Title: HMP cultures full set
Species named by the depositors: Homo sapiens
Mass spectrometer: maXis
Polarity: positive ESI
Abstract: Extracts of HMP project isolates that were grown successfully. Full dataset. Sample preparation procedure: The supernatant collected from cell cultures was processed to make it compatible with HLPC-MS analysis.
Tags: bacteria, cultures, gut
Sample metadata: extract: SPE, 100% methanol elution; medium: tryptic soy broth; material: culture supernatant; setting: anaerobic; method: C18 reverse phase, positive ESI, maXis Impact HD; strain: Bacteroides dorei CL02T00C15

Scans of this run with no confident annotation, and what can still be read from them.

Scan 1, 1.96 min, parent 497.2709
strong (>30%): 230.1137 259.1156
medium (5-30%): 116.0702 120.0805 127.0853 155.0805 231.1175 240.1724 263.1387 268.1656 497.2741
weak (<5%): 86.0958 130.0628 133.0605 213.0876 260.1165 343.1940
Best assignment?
Tentatively CCC(C)C(NC(=O)C1CCCN1C(=O)CN)C(=O)N1CCCC1C(=O)NC(CC(N)=O)C(=O)O or a related isomer (C22H36N6O7, [M+H]+). Likely class: Polypeptides.
Possible structures for C22H36N6O7 [M+H]+ (probability): 23% CCC(C)C(NC(=O)C1CCCN1C(=O)CN)C(=O)N1CCCC1C(=O)NC(CC(N)=O)C(=O)O; 4% CCC(C)C(NC(=O)CNC(=O)C1CCCN1)C(=O)N1CCCC1C(=O)NC(CC(N)=O)C(=O)O (in silico); 3% CC(C)CC(NC(=O)C1CCCN1C(=O)CN)C(=O)N1CCCC1C(=O)NC(CC(N)=O)C(=O)O (in silico); 70% not listed
Fragment ions: 116.0702: C5H10NO2+; 127.0853: C6H11N2O+; 155.0805: C7H11N2O2+; 230.1137: C9H16N3O4+; 240.1724: C17H22N+; 263.1387: C14H19N2O3+; 268.1656: C13H22N3O3+; 497.2741: precursor

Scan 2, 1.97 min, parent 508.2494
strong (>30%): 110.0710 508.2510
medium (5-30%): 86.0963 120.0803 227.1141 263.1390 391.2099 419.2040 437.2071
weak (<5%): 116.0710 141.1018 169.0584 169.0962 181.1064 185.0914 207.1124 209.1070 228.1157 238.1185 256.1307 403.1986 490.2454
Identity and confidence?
Ion C22H34N7O7+, likely [M+H]+ of C22H33N7O7; structure open.
Possible structures for C22H33N7O7 [M+H]+ (probability): 21% CCC(C)C(NC(=O)CNC(=O)C1CCC(=O)N1)C(=O)NC(Cc1cnc[nH]1)C(=O)NC(C)C(=O)O (in silico); 79% not listed
Fragment ions: 86.0963: C5H12N+; 110.0710: C5H8N3+; 116.0710: C5H10NO2+; 141.1018: C7H13N2O+; 169.0962: C8H13N2O2+; 185.0914: C8H13N2O3+; 207.1124: C11H15N2O2+; 209.1070: C14H13N2+; 227.1141: C9H15N4O3+; 238.1185: C11H16N3O3+; 263.1390: C14H19N2O3+; 403.1986: C20H27N4O5+; 419.2040: C19H27N6O5+; 508.2510: precursor

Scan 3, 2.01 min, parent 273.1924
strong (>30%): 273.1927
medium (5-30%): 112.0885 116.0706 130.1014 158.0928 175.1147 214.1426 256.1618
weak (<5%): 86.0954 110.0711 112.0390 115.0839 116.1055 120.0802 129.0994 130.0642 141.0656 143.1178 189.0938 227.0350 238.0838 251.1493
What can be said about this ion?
Ion C12H25N4O3+, likely [M+H]+ of C12H24N4O3; structure open.

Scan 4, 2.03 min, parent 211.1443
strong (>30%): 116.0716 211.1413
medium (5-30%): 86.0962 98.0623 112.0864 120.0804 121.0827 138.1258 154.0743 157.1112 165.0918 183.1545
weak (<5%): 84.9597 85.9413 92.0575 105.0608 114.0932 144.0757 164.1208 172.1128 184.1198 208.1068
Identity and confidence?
Neutral losses: 3 H2O to 157.1112. Small ions: 86.0962 C5H12N+. Formula: undetermined. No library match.

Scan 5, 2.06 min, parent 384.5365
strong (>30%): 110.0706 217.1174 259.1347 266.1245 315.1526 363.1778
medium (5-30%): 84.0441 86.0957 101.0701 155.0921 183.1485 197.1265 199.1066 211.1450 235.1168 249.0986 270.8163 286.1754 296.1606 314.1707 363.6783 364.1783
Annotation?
Small ions: 101.0701 C4H9N2O+, 86.0957 C5H12N+, 84.0441 C4H6NO+. Formula: undetermined. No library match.

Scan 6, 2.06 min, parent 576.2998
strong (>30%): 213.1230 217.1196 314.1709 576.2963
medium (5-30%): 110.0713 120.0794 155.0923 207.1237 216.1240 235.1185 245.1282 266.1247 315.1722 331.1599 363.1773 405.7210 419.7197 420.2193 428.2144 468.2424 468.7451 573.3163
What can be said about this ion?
Ion C28H42N5O8+, likely [M+H]+ of C28H41N5O8; structure open. A better scan would help confirm this.
Fragment ions: 110.0713: C5H8N3+; 155.0923: C6H11N4O+; 207.1237: C10H15N4O+; 213.1230: C10H17N2O3+; 217.1196: C12H15N3O+•; 245.1282: C14H17N2O2+; 266.1247: C11H16N5O3+; 314.1709: C14H24N3O5+; 331.1599: C13H23N4O6+; 420.2193: C17H32N4O8+•; 468.2424: C21H34N5O7+; 576.2963: precursor

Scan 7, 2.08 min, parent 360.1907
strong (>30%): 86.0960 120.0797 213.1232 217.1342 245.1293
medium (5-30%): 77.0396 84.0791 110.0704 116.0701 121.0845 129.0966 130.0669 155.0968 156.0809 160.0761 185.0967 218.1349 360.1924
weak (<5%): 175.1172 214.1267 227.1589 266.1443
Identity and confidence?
Tentatively Phe-Pro-Pro, NC(Cc1ccccc1)C(=O)N1CCCC1C(=O)N1CCCC1C(=O)O or a related isomer (C19H25N3O4, [M+H]+). Likely class: Polypeptides.
Possible structures for C19H25N3O4 [M+H]+ (probability): 70% Phe-Pro-Pro, NC(Cc1ccccc1)C(=O)N1CCCC1C(=O)N1CCCC1C(=O)O; 30% not listed
Fragment ions: 86.0960: C5H12N+; 110.0704: C5H8N3+; 116.0701: C5H10NO2+; 156.0809: C11H10N+; 160.0761: C10H10NO+; 185.0967: C13H13O+; 213.1232: C10H17N2O3+; 217.1342: C13H17N2O+; 245.1293: C14H17N2O2+; 360.1924: precursor

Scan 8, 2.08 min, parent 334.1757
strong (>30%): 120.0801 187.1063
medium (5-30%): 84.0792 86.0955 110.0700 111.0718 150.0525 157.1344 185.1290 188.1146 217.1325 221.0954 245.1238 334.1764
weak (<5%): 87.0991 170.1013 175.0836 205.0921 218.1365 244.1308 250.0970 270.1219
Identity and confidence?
Ion C17H24N3O4+, likely [M+H]+ of C17H23N3O4; structure open.
Possible structures for C17H23N3O4 [M+H]+ (probability): 36% Phe-Pro-Ala, CC(NC(=O)C1CCCN1C(=O)C(N)Cc1ccccc1)C(=O)O; 4% Phe-Ala-Pro, CC(NC(=O)C(N)Cc1ccccc1)C(=O)N1CCCC1C(=O)O; 60% not listed
Fragment ions: 86.0955: C5H12N+; 110.0700: C5H8N3+; 185.1290: C9H17N2O2+; 187.1063: C8H15N2O3+; 217.1325: C13H17N2O+; 221.0954: C16H13O+; 244.1308: C15H18NO2+; 250.0970: C15H12N3O+; 270.1219: C15H16N3O2+; 334.1764: precursor
